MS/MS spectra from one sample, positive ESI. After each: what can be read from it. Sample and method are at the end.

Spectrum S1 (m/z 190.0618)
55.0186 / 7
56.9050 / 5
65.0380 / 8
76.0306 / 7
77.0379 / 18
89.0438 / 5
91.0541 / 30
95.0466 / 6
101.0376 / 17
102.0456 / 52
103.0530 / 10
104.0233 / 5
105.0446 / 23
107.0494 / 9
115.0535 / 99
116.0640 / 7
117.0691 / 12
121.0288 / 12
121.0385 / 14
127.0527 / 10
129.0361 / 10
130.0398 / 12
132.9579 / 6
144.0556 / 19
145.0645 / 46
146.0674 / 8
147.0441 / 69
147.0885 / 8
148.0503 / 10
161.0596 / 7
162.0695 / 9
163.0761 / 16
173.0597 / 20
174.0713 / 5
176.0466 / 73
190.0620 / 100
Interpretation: Mass differences fit CH2O2 to 144.0556. Ranked ion formulas (unconfirmed): C7H13NO3P+ (score 0.68, explains 77%). If right, neutral C7H12NO3P, [M+H]+. If C7H13NO3P+: peaks explained: 176.0466 C6H11NO3P+, 91.0541 C7H7+, 77.0379 C6H5+, 65.0380 C5H5+. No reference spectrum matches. Elutes at 147 s.

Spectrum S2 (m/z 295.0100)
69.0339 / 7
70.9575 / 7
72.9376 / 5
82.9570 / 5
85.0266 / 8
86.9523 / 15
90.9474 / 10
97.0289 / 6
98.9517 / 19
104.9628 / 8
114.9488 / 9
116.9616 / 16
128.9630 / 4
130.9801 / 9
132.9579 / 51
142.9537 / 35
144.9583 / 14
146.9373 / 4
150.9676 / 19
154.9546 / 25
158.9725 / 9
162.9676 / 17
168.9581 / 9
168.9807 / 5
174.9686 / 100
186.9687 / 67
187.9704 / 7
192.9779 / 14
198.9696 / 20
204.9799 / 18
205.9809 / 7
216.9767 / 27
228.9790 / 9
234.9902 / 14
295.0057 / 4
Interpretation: Reads as inorganic or metal-containing ion. Confidence 0.80. Elutes at 114 s.

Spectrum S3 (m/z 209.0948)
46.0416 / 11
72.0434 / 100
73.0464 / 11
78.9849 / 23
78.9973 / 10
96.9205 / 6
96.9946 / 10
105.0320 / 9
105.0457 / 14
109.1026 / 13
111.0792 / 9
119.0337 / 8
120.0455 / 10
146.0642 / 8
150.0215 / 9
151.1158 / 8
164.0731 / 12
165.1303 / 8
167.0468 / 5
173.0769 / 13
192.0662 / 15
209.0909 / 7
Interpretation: Mass differences fit CH3NO to 164.0731. Peaks explained: 164.0731 C6H14NO2S+, 105.0457 C6H5N2+, 105.0320 C7H5O+, 96.9946 CH5O3S+, 78.9849 CH3O2S+, 72.0434 C3H6NO+. Ion C7H17N2O3S+, likely [M+H]+ of C7H16N2O3S; structure open. Confidence 0.89. Elutes at 177 s.

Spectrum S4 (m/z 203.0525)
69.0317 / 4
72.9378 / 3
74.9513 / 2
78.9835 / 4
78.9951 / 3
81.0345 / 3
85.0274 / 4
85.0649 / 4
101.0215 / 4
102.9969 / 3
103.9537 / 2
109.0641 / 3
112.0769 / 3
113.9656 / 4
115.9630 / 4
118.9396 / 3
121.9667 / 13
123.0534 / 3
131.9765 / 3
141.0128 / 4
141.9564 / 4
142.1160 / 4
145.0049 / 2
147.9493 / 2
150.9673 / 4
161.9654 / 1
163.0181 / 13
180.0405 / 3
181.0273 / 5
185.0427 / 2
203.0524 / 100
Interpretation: Mass differences fit H2O to 185.0427. Best ion formula, uncertain: C6H12NaO6+. A better scan would help confirm this. Elutes at 100 s.

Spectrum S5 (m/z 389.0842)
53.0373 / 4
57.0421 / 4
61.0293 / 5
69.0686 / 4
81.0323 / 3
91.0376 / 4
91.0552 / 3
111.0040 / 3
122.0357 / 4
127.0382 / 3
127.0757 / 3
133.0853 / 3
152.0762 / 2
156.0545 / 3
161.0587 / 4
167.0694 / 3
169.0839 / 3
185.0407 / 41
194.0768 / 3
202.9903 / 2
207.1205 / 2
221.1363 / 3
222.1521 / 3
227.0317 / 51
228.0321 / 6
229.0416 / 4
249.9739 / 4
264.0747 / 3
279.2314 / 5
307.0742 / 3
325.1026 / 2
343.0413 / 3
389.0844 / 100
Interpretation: Mass differences fit C6H10O5 to 227.0317. Assigned ions: 185.0407 C6H10NaO5+, 61.0293 C2H5O2+. Ion C17H18NaO9+, likely [M+Na]+ of C17H18O9; structure open. Confidence 0.79. Elutes at 155 s.

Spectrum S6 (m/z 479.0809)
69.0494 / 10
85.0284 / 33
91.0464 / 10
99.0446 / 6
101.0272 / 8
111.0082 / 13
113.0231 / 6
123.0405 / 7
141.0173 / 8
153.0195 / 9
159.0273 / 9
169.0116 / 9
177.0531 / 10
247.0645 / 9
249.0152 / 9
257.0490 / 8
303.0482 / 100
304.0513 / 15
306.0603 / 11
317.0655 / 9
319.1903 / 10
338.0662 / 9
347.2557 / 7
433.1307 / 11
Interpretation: Mass differences fit C6H8O6 to 303.0482. Tentatively Quercetin-3-O-glucuronide, O=C(O)C1OC(Oc2c(-c3ccc(O)c(O)c3)oc3cc(O)cc(O)c3c2=O)C(O)C(O)C1O or a related isomer (C21H18O13, [M+H]+). Class: Flavonoids. Confidence 0.60. Elutes at 160 s.
Possible structures for C21H18O13 [M+H]+ (probability): Quercetin-3-O-glucuronide, O=C(O)C1OC(Oc2c(-c3ccc(O)c(O)c3)oc3cc(O)cc(O)c3c2=O)C(O)C(O)C1O, p=0.29 | not listed, p=0.71

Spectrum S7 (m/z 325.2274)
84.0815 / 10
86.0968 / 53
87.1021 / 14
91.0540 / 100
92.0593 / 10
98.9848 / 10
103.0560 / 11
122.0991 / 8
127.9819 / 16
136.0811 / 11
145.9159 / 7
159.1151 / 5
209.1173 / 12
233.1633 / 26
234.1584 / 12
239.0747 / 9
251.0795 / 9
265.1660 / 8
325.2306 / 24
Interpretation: Ion formula C21H29N2O+; adduct and structure open. A better scan would help confirm this. Confidence 0.98. Elutes at 154 s.

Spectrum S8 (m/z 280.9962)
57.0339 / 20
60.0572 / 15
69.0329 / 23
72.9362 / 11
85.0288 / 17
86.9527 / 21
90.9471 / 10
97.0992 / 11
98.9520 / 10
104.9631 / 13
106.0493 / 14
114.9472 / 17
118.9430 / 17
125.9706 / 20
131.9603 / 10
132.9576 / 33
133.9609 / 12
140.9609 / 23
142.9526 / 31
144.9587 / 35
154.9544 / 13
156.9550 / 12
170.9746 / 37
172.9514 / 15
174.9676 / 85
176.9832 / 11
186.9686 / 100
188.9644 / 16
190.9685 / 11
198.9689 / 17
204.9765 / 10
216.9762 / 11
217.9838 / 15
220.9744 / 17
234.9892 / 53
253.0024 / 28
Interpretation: Mass differences fit CO to 253.0024, C2H4O2 to 220.9744, C6H10O5 to 118.9430. Small ions: 85.0288 C4H5O2+, 57.0339 C3H5O+. No formula scored well. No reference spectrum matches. Elutes at 102 s.

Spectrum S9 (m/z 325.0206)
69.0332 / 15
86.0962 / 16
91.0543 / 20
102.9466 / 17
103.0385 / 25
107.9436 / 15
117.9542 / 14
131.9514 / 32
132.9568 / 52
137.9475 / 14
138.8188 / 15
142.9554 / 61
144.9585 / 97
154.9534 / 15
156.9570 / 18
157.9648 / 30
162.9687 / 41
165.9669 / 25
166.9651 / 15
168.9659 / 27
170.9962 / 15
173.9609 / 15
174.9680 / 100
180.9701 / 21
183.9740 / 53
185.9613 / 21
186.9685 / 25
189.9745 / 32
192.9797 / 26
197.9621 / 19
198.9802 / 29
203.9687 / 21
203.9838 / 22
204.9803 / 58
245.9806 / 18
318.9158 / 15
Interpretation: Mass differences fit C5H8O4 to 192.9797, C6H10O5 to 162.9687, C6H12O6 to 144.9585. Small ions: 103.0385 C4H7O3+, 91.0543 C7H7+, 86.0962 C5H12N+. Often a marker: 91.0543 (benzyl or tropylium), 86.0962 (leucine or isoleucine immonium); isomers are possible. No formula scored well. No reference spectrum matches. Elutes at 103 s.

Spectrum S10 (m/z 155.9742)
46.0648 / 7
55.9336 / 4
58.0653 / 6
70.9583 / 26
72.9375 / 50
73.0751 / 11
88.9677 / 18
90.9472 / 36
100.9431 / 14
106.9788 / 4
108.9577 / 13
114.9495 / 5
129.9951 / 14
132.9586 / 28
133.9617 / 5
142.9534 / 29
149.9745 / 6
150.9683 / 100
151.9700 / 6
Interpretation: Reads as inorganic or metal-containing ion. Confidence 0.80. Elutes at 101 s.

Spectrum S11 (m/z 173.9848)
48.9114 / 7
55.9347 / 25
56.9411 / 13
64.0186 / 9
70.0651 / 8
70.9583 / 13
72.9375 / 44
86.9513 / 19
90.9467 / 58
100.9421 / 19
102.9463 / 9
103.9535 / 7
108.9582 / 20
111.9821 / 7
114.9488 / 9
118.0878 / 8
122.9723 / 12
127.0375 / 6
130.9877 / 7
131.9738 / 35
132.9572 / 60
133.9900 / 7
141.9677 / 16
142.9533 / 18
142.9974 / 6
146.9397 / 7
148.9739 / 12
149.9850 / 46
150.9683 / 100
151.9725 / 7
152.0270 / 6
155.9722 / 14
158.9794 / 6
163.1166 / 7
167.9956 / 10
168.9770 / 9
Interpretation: Reads as inorganic or metal-containing ion. Confidence 0.80. Elutes at 105 s.

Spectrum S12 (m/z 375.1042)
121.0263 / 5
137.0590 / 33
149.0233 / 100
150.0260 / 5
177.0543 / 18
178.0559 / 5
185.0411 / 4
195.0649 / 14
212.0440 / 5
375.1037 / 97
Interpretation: Best ion formula, uncertain: C17H20NaO8+. A better scan would help confirm this. Confidence 0.84. Elutes at 152 s.

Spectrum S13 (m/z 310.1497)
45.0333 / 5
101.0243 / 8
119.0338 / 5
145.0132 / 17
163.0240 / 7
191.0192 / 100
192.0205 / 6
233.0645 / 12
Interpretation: Ion C12H24NO8+, likely [M+NH4]+ of C12H20O8; structure open. Some main peaks are unassigned, so the spectrum may be mixed. Elutes at 173 s.

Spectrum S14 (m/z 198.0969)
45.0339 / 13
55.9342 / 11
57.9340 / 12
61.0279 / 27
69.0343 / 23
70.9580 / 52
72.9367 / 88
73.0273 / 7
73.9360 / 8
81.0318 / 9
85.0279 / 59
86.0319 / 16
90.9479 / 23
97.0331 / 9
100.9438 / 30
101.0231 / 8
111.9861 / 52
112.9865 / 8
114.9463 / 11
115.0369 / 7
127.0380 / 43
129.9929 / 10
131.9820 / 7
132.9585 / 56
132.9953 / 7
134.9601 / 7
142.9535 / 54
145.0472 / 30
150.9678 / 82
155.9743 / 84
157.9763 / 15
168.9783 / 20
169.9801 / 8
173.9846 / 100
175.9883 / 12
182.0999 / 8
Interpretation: Reads as inorganic or metal-containing ion. Confidence 0.80. Elutes at 100 s.

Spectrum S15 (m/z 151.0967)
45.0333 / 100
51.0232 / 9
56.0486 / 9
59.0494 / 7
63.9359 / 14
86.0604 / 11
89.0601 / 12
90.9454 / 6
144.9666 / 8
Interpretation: Fragment formulas: 89.0601 C4H9O2+, 51.0232 C4H3+, 45.0333 C2H5O+. Ion C6H15O4+, likely [M+H]+ of C6H14O4; structure open. Confidence 0.80. Elutes at 147 s.
Possible structures for C6H14O4 [M+H]+ (probability): Triethylene glycol, OCCOCCOCCO, p=0.49 | not listed, p=0.51

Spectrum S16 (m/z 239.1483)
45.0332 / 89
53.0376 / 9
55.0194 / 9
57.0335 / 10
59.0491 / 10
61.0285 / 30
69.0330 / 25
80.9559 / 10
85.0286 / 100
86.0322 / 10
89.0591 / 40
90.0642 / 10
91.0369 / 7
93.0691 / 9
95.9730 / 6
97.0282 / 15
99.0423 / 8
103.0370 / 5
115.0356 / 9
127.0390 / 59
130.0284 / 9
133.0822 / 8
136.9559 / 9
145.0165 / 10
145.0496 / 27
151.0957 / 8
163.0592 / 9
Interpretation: Tentatively pentaethylene glycol, OCCOCCOCCOCCOCCO or a related isomer (C10H22O6, [M+H]+). This spectrum alone may not be enough to confirm it. Confidence 0.53. Elutes at 148 s.
Possible structures for C10H22O6 [M+H]+ (probability): pentaethylene glycol, OCCOCCOCCOCCOCCO, p=0.46 | not listed, p=0.54

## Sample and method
Species: Nepenthes x ventrata
Acquired on: Bruker Daltonics maXis series
Preparation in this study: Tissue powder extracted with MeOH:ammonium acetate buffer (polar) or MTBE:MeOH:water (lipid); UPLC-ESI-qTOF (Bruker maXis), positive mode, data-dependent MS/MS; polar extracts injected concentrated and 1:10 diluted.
Treatment: fed Drosophila melanogaster
Method: diluted 1:10 injection, positive mode
Extract: non-polar (MTBE)
Material: pitcher tissue
Time: 72 h
Project: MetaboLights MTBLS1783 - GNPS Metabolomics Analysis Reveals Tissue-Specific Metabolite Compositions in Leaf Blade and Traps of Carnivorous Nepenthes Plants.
